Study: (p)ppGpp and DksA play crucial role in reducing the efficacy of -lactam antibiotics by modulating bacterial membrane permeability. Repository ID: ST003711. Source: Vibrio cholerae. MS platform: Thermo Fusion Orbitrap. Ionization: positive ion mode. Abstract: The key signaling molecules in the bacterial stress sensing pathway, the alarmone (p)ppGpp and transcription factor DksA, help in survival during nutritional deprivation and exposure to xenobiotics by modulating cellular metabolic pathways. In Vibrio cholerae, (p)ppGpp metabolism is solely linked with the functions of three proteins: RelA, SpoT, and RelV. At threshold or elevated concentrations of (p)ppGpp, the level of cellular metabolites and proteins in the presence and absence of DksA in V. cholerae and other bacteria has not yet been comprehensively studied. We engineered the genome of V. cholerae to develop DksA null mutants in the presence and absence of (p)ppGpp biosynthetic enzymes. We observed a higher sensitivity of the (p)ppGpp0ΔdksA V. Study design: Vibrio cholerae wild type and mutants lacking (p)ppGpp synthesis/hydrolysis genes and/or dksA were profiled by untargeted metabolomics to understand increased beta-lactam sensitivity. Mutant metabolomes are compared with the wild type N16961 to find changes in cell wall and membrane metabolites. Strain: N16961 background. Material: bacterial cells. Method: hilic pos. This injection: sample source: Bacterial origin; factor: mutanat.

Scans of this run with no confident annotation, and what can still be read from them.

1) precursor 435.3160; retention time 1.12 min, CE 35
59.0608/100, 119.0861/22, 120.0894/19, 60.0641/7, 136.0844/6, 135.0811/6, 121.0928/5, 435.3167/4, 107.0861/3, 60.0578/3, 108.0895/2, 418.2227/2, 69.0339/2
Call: No formula scored well. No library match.

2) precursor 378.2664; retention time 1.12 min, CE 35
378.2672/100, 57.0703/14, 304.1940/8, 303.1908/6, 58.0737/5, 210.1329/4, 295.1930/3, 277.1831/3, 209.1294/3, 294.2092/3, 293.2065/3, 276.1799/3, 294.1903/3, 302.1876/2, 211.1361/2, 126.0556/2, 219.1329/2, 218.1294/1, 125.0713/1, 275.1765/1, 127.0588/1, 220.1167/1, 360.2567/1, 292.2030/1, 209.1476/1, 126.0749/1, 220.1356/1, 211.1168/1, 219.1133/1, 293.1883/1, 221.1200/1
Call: Tentatively CC(C)(C)C(=O)Nc1cc(NC(=O)C(C)(C)C)cc(NC(=O)C(C)(C)C)c1 (C21H33N3O3, [M+H]+). The selected precursor is its M+2 isotope peak. Confidence 0.61.

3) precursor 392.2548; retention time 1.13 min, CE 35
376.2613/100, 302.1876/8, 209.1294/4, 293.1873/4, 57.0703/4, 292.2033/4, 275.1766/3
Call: Ion formula probably C21H34N3O4+. The spectrum may be mixed.

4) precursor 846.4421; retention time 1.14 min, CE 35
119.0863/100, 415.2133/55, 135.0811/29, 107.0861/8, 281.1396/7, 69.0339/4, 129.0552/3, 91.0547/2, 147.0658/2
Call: Ion formula probably C48H64NO12+. This ion alone may not settle the call. Confidence 0.60.
Fragment ions: m/z 69.0339 C4H5O+ | m/z 107.0861 C8H11+ | m/z 119.0863 C9H11+ | m/z 135.0811 C9H11O+ | m/z 281.1396 C15H21O5+ | m/z 415.2133 C24H31O6+

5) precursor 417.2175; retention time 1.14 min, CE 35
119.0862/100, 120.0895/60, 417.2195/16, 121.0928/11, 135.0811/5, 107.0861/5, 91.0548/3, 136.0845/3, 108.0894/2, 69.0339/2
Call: Tentative formulas, best first: C26H29N2O3+ (86% of fragment height). Top candidate: [M+H]+ of C26H28N2O3. Under C26H29N2O3+: fragment formulas: 135.0811 C9H11O+, 119.0862 C9H11+, 107.0861 C8H11+. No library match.

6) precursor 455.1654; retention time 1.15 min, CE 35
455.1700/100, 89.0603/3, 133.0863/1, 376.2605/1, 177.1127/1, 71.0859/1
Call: Tentative formulas, best first: C20H27N2O10+ (83% of fragment height). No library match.

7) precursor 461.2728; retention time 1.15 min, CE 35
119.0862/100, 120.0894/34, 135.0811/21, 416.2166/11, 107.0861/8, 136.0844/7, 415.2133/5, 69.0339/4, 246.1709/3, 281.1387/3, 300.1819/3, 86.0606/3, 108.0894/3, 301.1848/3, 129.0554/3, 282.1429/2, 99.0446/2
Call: Ion formula probably C19H37N6O7+. The call may need more than this one scan. Confidence 0.54.
Fragment ions: m/z 69.0339 C4H5O+ | m/z 107.0861 C8H11+ | m/z 119.0862 C9H11+ | m/z 135.0811 C9H11O+ | m/z 416.2166 C17H30N5O7+ (C2H7N lost)

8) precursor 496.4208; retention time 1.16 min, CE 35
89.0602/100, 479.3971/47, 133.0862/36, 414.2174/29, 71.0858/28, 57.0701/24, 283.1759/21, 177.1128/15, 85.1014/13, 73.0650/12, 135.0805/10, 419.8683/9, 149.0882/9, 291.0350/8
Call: [M+NH4]+ of C26H54O7; a weak lead is 3,6,9,12,15,18-Hexaoxadotriacontan-1-ol, CCCCCCCCCCCCCCOCCOCCOCCOCCOCCOCCO or something close to it. Likely class: Organooxygen compounds. Confidence 0.57.
Fragment ions: m/z 57.0701 C4H9+ | m/z 71.0858 C5H11+ | m/z 73.0650 C4H9O+ | m/z 85.1014 C6H13+ | m/z 135.0805 C9H11O+ | m/z 283.1759 C12H27O7+ | m/z 479.3971 C26H55O7+ (NH3 lost)
Chance of each structure for C26H54O7 [M+NH4]+: 3,6,9,12,15,18-Hexaoxadotriacontan-1-ol, CCCCCCCCCCCCCCOCCOCCOCCOCCOCCOCCO, p=0.57 | not listed, p=0.43

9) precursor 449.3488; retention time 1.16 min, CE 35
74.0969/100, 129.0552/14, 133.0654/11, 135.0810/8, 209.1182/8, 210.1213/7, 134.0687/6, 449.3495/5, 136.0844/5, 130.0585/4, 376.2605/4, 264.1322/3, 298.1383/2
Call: Tentative formulas, best first: C25H45N4O3+ (73% of fragment height). Top candidate: [M+H]+ of C25H44N4O3. Under C25H45N4O3+: assigned ions: 209.1182 C12H17O3+, 135.0810 C9H11O+, 133.0654 C9H9O+, 129.0552 C6H9O3+, 74.0969 C4H12N+. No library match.

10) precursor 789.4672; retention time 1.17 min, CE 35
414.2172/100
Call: Ion formula probably C42H66KN6O6+. This ion alone may not settle the call. Confidence 0.78.

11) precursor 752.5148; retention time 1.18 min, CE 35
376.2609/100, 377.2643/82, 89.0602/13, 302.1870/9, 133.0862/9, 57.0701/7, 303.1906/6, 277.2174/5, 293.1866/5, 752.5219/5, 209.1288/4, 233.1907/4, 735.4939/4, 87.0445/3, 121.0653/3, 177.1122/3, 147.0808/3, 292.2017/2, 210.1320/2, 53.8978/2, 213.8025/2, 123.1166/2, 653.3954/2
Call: Ion formula probably C42H67N6O6+. The selected precursor is its M+1 isotope peak. Confidence 0.74.

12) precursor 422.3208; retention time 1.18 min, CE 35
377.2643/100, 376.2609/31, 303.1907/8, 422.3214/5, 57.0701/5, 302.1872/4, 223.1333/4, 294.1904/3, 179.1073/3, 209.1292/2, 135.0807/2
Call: Mass differences fit C2H7N to 377.2643. No formula scored well. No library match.

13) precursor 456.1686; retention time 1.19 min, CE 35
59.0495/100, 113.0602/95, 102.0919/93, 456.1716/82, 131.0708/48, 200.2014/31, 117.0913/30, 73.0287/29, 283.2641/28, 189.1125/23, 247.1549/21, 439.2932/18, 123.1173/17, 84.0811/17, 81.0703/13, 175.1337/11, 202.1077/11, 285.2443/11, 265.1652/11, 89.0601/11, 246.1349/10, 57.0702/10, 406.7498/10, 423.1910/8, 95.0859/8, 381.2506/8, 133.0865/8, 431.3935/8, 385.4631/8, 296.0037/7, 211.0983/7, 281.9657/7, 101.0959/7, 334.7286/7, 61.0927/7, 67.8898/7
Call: Tentative formulas, best first: C21H30NO8S+ (88% of fragment height). Under C21H30NO8S+: peaks explained: 265.1652 C12H25O6+, 247.1549 C12H23O5+, 246.1349 C11H20NO5+, 211.0983 C11H15O4+, 202.1077 C9H16NO4+, 189.1125 C9H17O4+, 175.1337 C9H19O3+, 133.0865 C6H13O3+, 131.0708 C6H11O3+, 123.1173 C9H15+, 117.0913 C6H13O2+, 113.0602 C6H9O2+, 102.0919 C5H12NO+, 101.0959 C6H13O+, 95.0859 C7H11+, 89.0601 C4H9O2+, 84.0811 C5H10N+, 81.0703 C6H9+, 73.0287 C3H5O2+, 59.0495 C3H7O+, 57.0702 C4H9+. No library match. The spectrum may be mixed.

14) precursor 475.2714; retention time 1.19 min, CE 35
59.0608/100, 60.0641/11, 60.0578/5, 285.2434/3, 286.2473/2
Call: Tentative formulas, best first: C28H35N4O3+ (71% of fragment height). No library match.

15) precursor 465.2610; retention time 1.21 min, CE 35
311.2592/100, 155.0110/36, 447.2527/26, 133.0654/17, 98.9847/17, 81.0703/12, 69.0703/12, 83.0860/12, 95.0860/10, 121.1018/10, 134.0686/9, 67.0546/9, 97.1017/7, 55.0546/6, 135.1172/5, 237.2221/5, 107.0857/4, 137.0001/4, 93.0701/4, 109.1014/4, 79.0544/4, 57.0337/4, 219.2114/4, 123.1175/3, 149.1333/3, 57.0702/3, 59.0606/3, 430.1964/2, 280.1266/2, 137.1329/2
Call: Tentatively the lipid LPG 16:1 (C22H43O9P, [M+H-H2O]+). Confidence 0.59.
Fragment ions: m/z 55.0546 C4H7+ | m/z 67.0546 C5H7+ | m/z 69.0703 C5H9+ | m/z 79.0544 C6H7+ | m/z 81.0703 C6H9+ | m/z 83.0860 C6H11+ | m/z 93.0701 C7H9+ | m/z 95.0860 C7H11+ | m/z 97.1017 C7H13+ | m/z 98.9847 H4O4P+ | m/z 107.0857 C8H11+ | m/z 109.1014 C8H13+ | m/z 121.1018 C9H13+ | m/z 133.0654 C9H9O+ | m/z 135.1172 C10H15+ | m/z 137.0001 C3H6O4P+ | m/z 155.0110 C3H8O5P+ | m/z 237.2221 C16H29O+ | m/z 311.2592 C19H35O3+ (C3H7O5P lost) | m/z 447.2527 C22H40O7P+ (H2O lost)

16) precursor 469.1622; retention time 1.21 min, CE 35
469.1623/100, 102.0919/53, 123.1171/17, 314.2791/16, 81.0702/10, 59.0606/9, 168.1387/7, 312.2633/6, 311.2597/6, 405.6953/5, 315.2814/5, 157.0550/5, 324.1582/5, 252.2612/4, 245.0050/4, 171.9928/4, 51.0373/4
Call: The ion is C24H30KO7+. This ion alone may not settle the call.
